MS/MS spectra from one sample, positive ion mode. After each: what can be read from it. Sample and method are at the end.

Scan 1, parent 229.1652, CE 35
m/z = 84.044; h = 100; annotation = C4H6NO+
m/z = 70.065; h = 87; annotation = C4H8N+
m/z = 229.165; h = 78; annotation = C10H21N4O2+ (precursor)
m/z = 170.117; h = 61; annotation = C9H16NO2+
m/z = 115.086; h = 51; annotation = C5H11N2O+
m/z = 72.080; h = 38; annotation = C4H10N+
m/z = 146.061; h = 30
m/z = 71.068; h = 28
m/z = 169.133; h = 25; annotation = C9H17N2O+
m/z = 100.075; h = 23; annotation = C5H10NO+
m/z = 116.089; h = 21
m/z = 155.095; h = 16
m/z = 74.933; h = 16
m/z = 66.974; h = 15
m/z = 70.940; h = 15
m/z = 94.118; h = 14
m/z = 71.049; h = 13; annotation = C4H7O+
m/z = 64.025; h = 13
Annotation?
Tentative composition C10H21N4O2+. Another ion of the same compound would help confirm this. Estimated probability 0.68. Retention 207 s.

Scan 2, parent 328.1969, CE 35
m/z = 59.060; h = 100; annotation = C2H7N2+
m/z = 98.984; h = 12
m/z = 117.072; h = 6
m/z = 93.036; h = 5
m/z = 89.059; h = 5
m/z = 75.026; h = 5
m/z = 179.180; h = 5
m/z = 85.032; h = 5
m/z = 74.034; h = 4
m/z = 185.114; h = 4
m/z = 129.102; h = 4; annotation = C6H13N2O+
m/z = 287.040; h = 4
m/z = 70.065; h = 4
m/z = 152.974; h = 4
m/z = 62.038; h = 3
m/z = 180.210; h = 3
Which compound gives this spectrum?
Tentative composition C14H26N5O4+. Another ion of the same compound would help confirm this. Estimated probability 0.77. Retention 250 s.

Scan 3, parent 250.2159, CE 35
m/z = 250.215; h = 100; annotation = C16H28NO+ (precursor)
m/z = 57.069; h = 18; annotation = C4H9+
m/z = 71.085; h = 14; annotation = C5H11+
m/z = 59.049; h = 8; annotation = C3H7O+
m/z = 80.049; h = 4; annotation = C5H6N+
m/z = 112.917; h = 3
m/z = 136.972; h = 3
m/z = 66.040; h = 3
m/z = 210.023; h = 3
m/z = 244.203; h = 3
m/z = 203.949; h = 3
Which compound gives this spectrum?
Tentative composition C16H28NO+. Estimated probability 0.85. Retention 145 s.

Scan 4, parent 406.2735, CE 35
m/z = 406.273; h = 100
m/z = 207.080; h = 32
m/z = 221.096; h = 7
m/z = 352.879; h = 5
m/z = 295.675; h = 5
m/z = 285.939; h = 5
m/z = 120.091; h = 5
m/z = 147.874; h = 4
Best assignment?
Tentative composition C21H38N2NaO4+. The selected precursor is its M+1 isotope peak. Retention 137 s.

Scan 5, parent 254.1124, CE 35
m/z = 70.065; h = 100; annotation = C4H8N+
m/z = 98.059; h = 16; annotation = C5H8NO+
m/z = 126.054; h = 13; annotation = C6H8NO2+
m/z = 183.075; h = 12; annotation = C8H11N2O3+
m/z = 91.926; h = 11
m/z = 153.101; h = 10; annotation = C8H13N2O+
m/z = 136.022; h = 9
m/z = 232.885; h = 8
m/z = 225.032; h = 8
What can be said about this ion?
Tentative composition C11H16N3O4+. Estimated probability 0.71. Retention 223 s.

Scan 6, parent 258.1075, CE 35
m/z = 114.054; h = 100; annotation = C5H8NO2+
m/z = 142.049; h = 40; annotation = C6H8NO3+
m/z = 199.070; h = 22; annotation = C8H11N2O4+
m/z = 86.060; h = 21; annotation = C4H8NO+
m/z = 68.049; h = 18; annotation = C4H6N+
m/z = 171.076; h = 16; annotation = C7H11N2O3+
m/z = 84.044; h = 6; annotation = C4H6NO+
m/z = 198.086; h = 5; annotation = C8H12N3O3+
m/z = 216.097; h = 4; annotation = C8H14N3O4+
m/z = 58.065; h = 4; annotation = C3H8N+
m/z = 137.096; h = 4
m/z = 160.797; h = 4
m/z = 160.132; h = 4
m/z = 123.864; h = 3
m/z = 232.986; h = 3
m/z = 142.091; h = 3
m/z = 164.048; h = 3
What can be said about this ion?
C10H16N3O5+; most likely C10H15N3O5 as [M+H]+. No structure assigned. Estimated probability 0.73. Retention 242 s.

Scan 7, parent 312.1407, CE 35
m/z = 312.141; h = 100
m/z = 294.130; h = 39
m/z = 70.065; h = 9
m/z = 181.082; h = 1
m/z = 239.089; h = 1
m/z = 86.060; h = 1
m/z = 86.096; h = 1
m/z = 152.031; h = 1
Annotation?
Tentative formulas, best first: C13H23NNaO6+ (67% of fragment height); C19H22NOS+ (58% of fragment height). If right, neutral C13H23NO6, [M+Na]+. If C13H23NNaO6+: peaks explained: 294.130 C13H21NNaO5+, 70.065 C4H8N+. Losses from the precursor: H2O to 294.130. Retention 177 s.

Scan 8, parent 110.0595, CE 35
m/z = 110.059; h = 100; annotation = C6H8NO+ (precursor)
m/z = 82.065; h = 12; annotation = C5H8N+
m/z = 67.041; h = 11
m/z = 65.038; h = 5; annotation = C5H5+
m/z = 80.049; h = 4; annotation = C5H6N+
m/z = 68.955; h = 2
m/z = 83.055; h = 2
m/z = 89.001; h = 2
m/z = 95.924; h = 2
What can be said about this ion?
C6H8NO+; most likely C6H7NO as [M+H]+. No structure assigned. Estimated probability 0.73. Retention 176 s.
Chance of each structure for C6H7NO [M+H]+: 3-Hydroxy-2-methylpyridine, Cc1ncccc1O 0.16 | other 0.84

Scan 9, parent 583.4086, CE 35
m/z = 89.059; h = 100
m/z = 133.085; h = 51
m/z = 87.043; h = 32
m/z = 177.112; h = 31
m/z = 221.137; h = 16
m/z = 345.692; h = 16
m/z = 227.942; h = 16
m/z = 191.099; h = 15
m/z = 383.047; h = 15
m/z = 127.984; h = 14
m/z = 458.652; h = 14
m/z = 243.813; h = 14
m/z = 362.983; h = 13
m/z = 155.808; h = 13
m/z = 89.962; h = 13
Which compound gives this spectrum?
No confident match or formula. The spectrum may be mixed. Retention 152 s.

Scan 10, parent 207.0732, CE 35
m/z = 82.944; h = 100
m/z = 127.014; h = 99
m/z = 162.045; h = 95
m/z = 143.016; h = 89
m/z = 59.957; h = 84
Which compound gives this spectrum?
Tentative composition C8H12N2NaO3+. Much of the strong signal is not assigned to this ion. Retention 141 s.

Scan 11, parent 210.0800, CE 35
m/z = 210.080; h = 100; annotation = C8H12N5S+ (precursor)
m/z = 195.056; h = 17; annotation = C7H9N5S+•
m/z = 162.077; h = 16; annotation = C7H8N5+
m/z = 137.082; h = 9; annotation = C6H9N4+
m/z = 136.073; h = 8; annotation = C6H8N4+•
m/z = 144.131; h = 4
m/z = 194.049; h = 4; annotation = C7H8N5S+
m/z = 106.966; h = 4
m/z = 53.056; h = 3
Identity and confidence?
C8H12N5S+; most likely C8H11N5S as [M+H]+. No structure assigned. Estimated probability 0.83. Retention 215 s.
Chance of each structure: 3,7-dimethyl-2-methylsulfanylpurin-6-imine, CSc1nc(=N)c2c(ncn2C)n1C as [M+H]+ 0.21 | 7,9-dimethyl-6-methylsulfanylpurin-9-ium-2-amine, CSc1nc(N)nc2c1n(C)c[n+]2C as [M]+ 0.03 | other 0.76

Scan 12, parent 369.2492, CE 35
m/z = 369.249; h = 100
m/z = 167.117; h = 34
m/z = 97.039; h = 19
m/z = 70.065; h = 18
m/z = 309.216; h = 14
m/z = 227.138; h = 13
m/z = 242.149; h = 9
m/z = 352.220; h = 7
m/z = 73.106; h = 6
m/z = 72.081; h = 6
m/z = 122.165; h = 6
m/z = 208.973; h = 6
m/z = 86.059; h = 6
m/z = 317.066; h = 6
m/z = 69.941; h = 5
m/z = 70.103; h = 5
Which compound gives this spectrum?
Tentative formulas, best first: C18H33N4O4+ (69% of fragment height). If right, neutral C18H32N4O4, [M+H]+. If C18H33N4O4+: fragment formulas: 352.220 C18H30N3O4+, 309.216 C17H29N2O3+, 242.149 C11H20N3O3+, 227.138 C11H19N2O3+, 167.117 C9H15N2O+, 97.039 C4H5N2O+, 86.059 C4H8NO+, 72.081 C4H10N+, 70.065 C4H8N+. Retention 222 s.

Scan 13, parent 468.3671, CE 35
m/z = 89.059; h = 100
m/z = 468.367; h = 76; annotation = C27H50NO5+ (precursor)
m/z = 133.085; h = 45
m/z = 70.065; h = 31; annotation = C4H8N+
m/z = 371.871; h = 26
m/z = 283.174; h = 22
m/z = 421.218; h = 22
m/z = 290.890; h = 22
Identity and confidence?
Tentative composition C27H50NO5+. Estimated probability 0.52. Retention 159 s.

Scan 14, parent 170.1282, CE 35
m/z = 138.102; h = 100; annotation = C7H12N3+
m/z = 70.065; h = 71; annotation = C4H8N+
m/z = 170.128; h = 59; annotation = C8H16N3O+ (precursor)
m/z = 79.054; h = 18; annotation = C6H7+
m/z = 93.057; h = 18; annotation = C6H7N+•
m/z = 100.075; h = 16; annotation = C5H10NO+
m/z = 95.060; h = 14; annotation = C5H7N2+
m/z = 68.049; h = 13; annotation = C4H6N+
m/z = 86.060; h = 12; annotation = C4H8NO+
m/z = 110.071; h = 11; annotation = C5H8N3+
m/z = 98.060; h = 11; annotation = C5H8NO+
m/z = 125.070; h = 10; annotation = C6H9N2O+
m/z = 110.059; h = 9; annotation = C6H8NO+
m/z = 110.096; h = 9; annotation = C7H12N+
m/z = 50.008; h = 9
m/z = 83.996; h = 8
m/z = 109.865; h = 7
What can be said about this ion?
Tentative composition C8H16N3O+. Estimated probability 0.85. Retention 203 s.

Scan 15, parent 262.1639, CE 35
m/z = 128.070; h = 100; annotation = C6H10NO2+
m/z = 244.153; h = 40; annotation = C12H22NO4+
m/z = 81.070; h = 19; annotation = C6H9+
m/z = 116.070; h = 17; annotation = C5H10NO2+
m/z = 213.931; h = 16
m/z = 249.864; h = 15
m/z = 80.951; h = 14
m/z = 63.900; h = 13
m/z = 73.914; h = 13
Best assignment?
Tentative composition C12H24NO5+. Estimated probability 0.88. Retention 152 s.

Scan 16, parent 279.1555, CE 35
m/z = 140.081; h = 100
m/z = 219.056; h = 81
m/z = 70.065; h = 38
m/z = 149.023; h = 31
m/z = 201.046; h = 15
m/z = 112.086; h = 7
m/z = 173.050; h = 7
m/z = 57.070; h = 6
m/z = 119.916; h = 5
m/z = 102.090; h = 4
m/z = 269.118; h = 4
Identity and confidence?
Possibly a dimer of the ion at 140.081. The spectrum may be mixed. Retention 252 s.

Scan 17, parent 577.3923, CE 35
m/z = 133.085; h = 100; annotation = C6H13O3+
m/z = 89.059; h = 99; annotation = C4H9O2+
m/z = 177.111; h = 60; annotation = C8H17O4+
m/z = 159.183; h = 45
m/z = 275.314; h = 43
m/z = 124.092; h = 42
m/z = 139.114; h = 41
Best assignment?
Tentative composition C30H57O10+. Estimated probability 0.84. Retention 133 s.
Chance of each structure for C30H56O10 [M+H]+: CCCCCCCCCCCCCCCOCCOCCOCCOCCOCCOC(=O)CCC(=O)C(=O)O 0.12 | C=C(C)C(=O)OCCOCCOCCOCCOCCOCCOCCOC(=O)CCCCCCCCCCC 0.06 | other 0.82

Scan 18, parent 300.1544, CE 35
m/z = 144.065; h = 100; annotation = C6H10NO3+
m/z = 72.080; h = 73; annotation = C4H10N+
m/z = 89.059; h = 48; annotation = C4H9O2+
m/z = 112.075; h = 37; annotation = C6H10NO+
m/z = 70.065; h = 37; annotation = C4H8N+
m/z = 133.085; h = 26; annotation = C6H13O3+
m/z = 283.174; h = 22
m/z = 126.054; h = 18; annotation = C6H8NO2+
m/z = 268.128; h = 15; annotation = C12H18N3O4+
m/z = 141.065; h = 14; annotation = C6H9N2O2+
m/z = 282.280; h = 13
m/z = 59.060; h = 13; annotation = C2H7N2+
m/z = 177.111; h = 12; annotation = C8H17O4+
m/z = 229.081; h = 11; annotation = C9H13N2O5+
m/z = 300.154; h = 11; annotation = C13H22N3O5+ (precursor)
m/z = 159.025; h = 9
m/z = 135.974; h = 8
m/z = 97.978; h = 8
Annotation?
C13H22N3O5+; most likely C13H21N3O5 as [M+H]+. No structure assigned. Estimated probability 0.75. Retention 179 s.

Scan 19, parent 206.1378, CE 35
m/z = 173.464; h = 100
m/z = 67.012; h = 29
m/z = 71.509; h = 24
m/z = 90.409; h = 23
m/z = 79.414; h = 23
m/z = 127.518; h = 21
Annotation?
Ion formula C9H20NO4+; adduct and structure open. This scan alone may not settle the call. Much of the strong signal is not assigned to this ion. Retention 180 s.

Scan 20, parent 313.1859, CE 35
m/z = 70.065; h = 100; annotation = C4H8N+
m/z = 98.059; h = 93; annotation = C5H8NO+
m/z = 211.143; h = 56; annotation = C11H19N2O2+
m/z = 126.054; h = 39; annotation = C6H8NO2+
m/z = 295.134; h = 38
m/z = 86.096; h = 14; annotation = C5H12N+
m/z = 183.075; h = 11; annotation = C8H11N2O3+
m/z = 114.091; h = 10; annotation = C6H12NO+
m/z = 169.096; h = 10; annotation = C8H13N2O2+
m/z = 115.086; h = 9; annotation = C5H11N2O+
m/z = 239.138; h = 9; annotation = C12H19N2O3+
m/z = 140.070; h = 9; annotation = C7H10NO2+
m/z = 172.071; h = 7; annotation = C6H10N3O3+
m/z = 254.150; h = 7
m/z = 112.075; h = 7; annotation = C6H10NO+
m/z = 211.106; h = 7; annotation = C10H15N2O3+
m/z = 200.138; h = 5; annotation = C9H18N3O2+
m/z = 71.068; h = 5
What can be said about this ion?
C14H25N4O4+; most likely C14H24N4O4 as [M+H]+. No structure assigned. Likely class: Carboxylic acids and derivatives. Estimated probability 0.75. Retention 179 s.
Chance of each structure for C14H24N4O4 [M+H]+: CC(C)CC(NC(=O)C1CCCN1C=O)C(=O)NCC(N)=O 0.12 | CCC(C)C(NC(=O)C1CCCN1C=O)C(=O)NCC(N)=O (in silico) 0.04 | other 0.84

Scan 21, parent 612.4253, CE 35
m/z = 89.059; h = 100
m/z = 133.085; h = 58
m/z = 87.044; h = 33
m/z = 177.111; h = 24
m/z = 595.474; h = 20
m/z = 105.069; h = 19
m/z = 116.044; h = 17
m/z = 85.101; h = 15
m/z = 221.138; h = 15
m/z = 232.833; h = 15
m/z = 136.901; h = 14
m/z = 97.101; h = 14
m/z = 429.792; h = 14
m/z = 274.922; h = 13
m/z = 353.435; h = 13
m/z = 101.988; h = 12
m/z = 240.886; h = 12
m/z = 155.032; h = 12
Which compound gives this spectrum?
Unknown. The spectrum may be mixed. Retention 155 s.

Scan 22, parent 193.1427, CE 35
m/z = 59.049; h = 100; annotation = C3H7O+
m/z = 173.458; h = 19
m/z = 173.467; h = 4
m/z = 57.033; h = 3
m/z = 62.100; h = 2
m/z = 52.248; h = 2
m/z = 140.291; h = 2
What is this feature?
C9H21O4+; most likely C9H20O4 as [M+H]+. No structure assigned. Likely class: Organooxygen compounds. Estimated probability 0.97. Retention 131 s.
Chance of each structure for C9H20O4 [M+H]+: 2-[2-(2-hydroxypropoxy)propoxy]propan-1-ol, CC(O)COC(C)COC(C)CO 0.19 | 1-[2-(2-hydroxypropoxy)propoxy]propan-2-ol, CC(O)COCC(C)OCC(C)O 0.10 | 3-[3-(3-hydroxypropoxy)propoxy]propan-1-ol, OCCCOCCCOCCCO 0.07 | other 0.64

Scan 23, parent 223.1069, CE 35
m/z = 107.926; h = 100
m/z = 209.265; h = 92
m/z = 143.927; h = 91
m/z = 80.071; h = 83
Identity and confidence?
Tentative composition C11H15N2O3+. Much of the strong signal is not assigned to this ion. The spectrum may be mixed. Retention 205 s.

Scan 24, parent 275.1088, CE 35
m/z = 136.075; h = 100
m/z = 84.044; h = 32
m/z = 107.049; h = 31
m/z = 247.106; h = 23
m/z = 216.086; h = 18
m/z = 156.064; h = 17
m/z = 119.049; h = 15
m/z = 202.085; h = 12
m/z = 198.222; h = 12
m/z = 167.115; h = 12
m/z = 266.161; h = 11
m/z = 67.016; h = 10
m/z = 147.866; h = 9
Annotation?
Unassigned. The spectrum may be mixed. Retention 253 s.

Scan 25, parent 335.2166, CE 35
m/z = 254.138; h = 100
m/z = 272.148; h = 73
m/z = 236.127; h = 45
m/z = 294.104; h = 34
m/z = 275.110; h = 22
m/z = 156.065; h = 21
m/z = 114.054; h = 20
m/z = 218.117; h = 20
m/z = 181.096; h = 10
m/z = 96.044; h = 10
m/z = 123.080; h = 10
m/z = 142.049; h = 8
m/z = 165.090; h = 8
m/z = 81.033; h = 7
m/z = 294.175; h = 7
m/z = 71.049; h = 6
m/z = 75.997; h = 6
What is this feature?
Tentative formulas, best first: C15H31N2O6+ (79% of fragment height). If right, neutral C15H30N2O6, [M+H]+. If C15H31N2O6+: peaks explained: 272.148 C13H22NO5+, 254.138 C13H20NO4+, 236.127 C13H18NO3+, 218.117 C13H16NO2+, 181.096 C9H13N2O2+, 165.090 C10H13O2+, 156.065 C7H10NO3+, 142.049 C6H8NO3+, 123.080 C8H11O+, 114.054 C5H8NO2+, 96.044 C5H6NO+, 81.033 C5H5O+, 71.049 C4H7O+. The spectrum may be mixed. Retention 186 s.

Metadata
Sample origin: Homo sapiens
Mass spectrometer: Obitrap ID-X Tribrid
Run details: time: 834 days post-mortem; method: HILIC, positive ESI, metabolomics; material: tibial bone; decomposition stage: Skeletonised; clinical group: deceased body donor
Study: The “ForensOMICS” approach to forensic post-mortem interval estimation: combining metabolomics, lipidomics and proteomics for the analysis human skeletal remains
